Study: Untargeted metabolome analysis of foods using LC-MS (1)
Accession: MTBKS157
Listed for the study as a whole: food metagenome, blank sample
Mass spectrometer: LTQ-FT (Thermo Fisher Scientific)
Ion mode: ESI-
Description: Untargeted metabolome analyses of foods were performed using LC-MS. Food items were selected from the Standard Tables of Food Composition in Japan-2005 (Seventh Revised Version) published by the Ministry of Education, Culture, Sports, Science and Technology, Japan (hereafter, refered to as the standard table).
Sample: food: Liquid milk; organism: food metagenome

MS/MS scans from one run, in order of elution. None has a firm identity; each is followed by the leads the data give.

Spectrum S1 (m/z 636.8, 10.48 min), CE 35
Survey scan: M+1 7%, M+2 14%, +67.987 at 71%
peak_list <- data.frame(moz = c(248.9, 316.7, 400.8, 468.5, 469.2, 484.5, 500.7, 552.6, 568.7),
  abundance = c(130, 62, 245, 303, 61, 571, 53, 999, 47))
Likely inorganic or metal-containing ion.

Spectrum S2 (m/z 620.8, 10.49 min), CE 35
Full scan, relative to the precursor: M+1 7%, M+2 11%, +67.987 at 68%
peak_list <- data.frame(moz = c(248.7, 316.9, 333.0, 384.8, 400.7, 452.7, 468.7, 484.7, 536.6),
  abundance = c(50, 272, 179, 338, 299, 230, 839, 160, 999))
Likely inorganic or metal-containing ion.

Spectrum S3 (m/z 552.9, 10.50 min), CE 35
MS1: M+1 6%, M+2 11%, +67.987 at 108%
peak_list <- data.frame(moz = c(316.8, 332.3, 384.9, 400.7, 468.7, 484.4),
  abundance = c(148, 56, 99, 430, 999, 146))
Likely inorganic or metal-containing ion.

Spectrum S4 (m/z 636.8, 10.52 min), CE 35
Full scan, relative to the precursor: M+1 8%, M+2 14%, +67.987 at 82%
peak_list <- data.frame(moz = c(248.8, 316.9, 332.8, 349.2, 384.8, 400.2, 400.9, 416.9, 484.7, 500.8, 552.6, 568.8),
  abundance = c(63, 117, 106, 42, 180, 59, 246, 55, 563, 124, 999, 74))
Likely inorganic or metal-containing ion.

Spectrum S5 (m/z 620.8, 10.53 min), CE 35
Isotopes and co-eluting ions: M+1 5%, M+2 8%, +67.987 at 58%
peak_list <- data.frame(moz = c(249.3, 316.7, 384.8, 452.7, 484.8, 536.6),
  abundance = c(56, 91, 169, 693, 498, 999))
Likely inorganic or metal-containing ion.

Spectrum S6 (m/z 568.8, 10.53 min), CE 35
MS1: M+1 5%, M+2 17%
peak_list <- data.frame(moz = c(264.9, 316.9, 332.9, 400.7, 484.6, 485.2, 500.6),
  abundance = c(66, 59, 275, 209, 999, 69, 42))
Likely inorganic or metal-containing ion.

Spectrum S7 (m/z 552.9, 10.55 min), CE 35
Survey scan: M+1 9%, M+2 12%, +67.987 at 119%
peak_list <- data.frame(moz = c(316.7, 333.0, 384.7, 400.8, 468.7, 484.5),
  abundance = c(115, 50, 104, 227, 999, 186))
Likely inorganic or metal-containing ion.

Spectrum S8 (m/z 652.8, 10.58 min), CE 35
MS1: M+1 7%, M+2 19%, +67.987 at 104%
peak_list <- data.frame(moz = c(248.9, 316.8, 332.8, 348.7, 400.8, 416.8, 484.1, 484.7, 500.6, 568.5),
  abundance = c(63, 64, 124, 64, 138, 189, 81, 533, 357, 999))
Likely inorganic or metal-containing ion.

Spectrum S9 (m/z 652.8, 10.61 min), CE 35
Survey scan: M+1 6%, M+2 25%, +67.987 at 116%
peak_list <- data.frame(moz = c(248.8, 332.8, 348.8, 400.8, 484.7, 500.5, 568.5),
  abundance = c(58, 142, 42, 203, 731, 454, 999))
Likely inorganic or metal-containing ion.

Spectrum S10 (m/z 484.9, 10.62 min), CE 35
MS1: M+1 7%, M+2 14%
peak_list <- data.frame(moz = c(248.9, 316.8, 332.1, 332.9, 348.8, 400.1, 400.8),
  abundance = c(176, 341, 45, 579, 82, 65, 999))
Likely inorganic or metal-containing ion.

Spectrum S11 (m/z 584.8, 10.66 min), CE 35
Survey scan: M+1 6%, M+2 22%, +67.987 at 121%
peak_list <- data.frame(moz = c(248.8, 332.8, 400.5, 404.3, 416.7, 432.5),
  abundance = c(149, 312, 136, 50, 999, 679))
Likely inorganic or metal-containing ion.

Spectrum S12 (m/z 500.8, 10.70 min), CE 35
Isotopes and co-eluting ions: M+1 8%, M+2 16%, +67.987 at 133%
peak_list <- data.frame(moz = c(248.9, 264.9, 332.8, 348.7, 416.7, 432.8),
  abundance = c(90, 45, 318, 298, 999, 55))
Likely inorganic or metal-containing ion.

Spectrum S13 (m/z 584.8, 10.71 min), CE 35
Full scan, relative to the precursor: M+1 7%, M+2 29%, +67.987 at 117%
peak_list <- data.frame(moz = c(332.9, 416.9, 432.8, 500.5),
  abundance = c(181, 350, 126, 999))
Likely inorganic or metal-containing ion.

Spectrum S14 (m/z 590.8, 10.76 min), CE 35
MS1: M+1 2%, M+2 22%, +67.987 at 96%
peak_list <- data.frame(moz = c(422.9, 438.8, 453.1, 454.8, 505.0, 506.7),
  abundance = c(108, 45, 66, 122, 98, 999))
Likely inorganic or metal-containing ion.

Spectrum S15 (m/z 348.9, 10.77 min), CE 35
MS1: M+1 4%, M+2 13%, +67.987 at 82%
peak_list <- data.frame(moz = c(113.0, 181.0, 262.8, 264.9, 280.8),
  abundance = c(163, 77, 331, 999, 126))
Likely inorganic or metal-containing ion.

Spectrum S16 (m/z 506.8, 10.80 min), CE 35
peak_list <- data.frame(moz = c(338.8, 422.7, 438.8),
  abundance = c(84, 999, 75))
Likely inorganic or metal-containing ion.

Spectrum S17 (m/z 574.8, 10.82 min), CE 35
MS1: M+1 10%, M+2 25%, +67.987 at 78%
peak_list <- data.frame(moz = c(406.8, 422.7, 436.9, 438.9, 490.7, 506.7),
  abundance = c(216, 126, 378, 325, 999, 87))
Likely inorganic or metal-containing ion.

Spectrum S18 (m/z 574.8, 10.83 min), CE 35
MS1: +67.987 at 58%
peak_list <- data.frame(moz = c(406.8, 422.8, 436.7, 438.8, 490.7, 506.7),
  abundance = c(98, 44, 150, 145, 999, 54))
Likely inorganic or metal-containing ion.

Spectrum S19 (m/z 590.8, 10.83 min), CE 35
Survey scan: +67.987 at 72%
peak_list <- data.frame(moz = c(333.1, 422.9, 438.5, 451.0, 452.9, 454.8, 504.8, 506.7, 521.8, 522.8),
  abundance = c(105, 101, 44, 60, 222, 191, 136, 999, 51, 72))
Likely inorganic or metal-containing ion.

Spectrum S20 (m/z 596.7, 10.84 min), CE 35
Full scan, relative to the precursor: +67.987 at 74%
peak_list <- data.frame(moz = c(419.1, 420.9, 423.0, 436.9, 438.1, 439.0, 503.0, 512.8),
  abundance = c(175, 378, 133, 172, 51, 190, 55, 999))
Likely inorganic or metal-containing ion.

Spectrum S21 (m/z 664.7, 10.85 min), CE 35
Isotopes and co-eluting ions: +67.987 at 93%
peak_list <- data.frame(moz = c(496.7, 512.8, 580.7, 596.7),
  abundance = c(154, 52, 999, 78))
Likely inorganic or metal-containing ion.

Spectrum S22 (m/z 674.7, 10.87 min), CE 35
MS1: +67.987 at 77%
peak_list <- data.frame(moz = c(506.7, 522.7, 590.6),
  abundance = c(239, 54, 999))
Likely inorganic or metal-containing ion.

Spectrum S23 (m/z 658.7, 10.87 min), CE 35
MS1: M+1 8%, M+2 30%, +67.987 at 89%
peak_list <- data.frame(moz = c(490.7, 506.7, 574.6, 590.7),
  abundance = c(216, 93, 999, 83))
Likely inorganic or metal-containing ion.

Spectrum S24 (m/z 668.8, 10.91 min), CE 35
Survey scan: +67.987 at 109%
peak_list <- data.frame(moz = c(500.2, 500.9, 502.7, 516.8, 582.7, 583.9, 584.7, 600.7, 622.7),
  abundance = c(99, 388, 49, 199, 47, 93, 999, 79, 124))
Likely inorganic or metal-containing ion.

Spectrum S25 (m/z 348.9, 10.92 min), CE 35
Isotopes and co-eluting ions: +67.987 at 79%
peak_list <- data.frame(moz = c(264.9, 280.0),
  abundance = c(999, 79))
Likely inorganic or metal-containing ion.
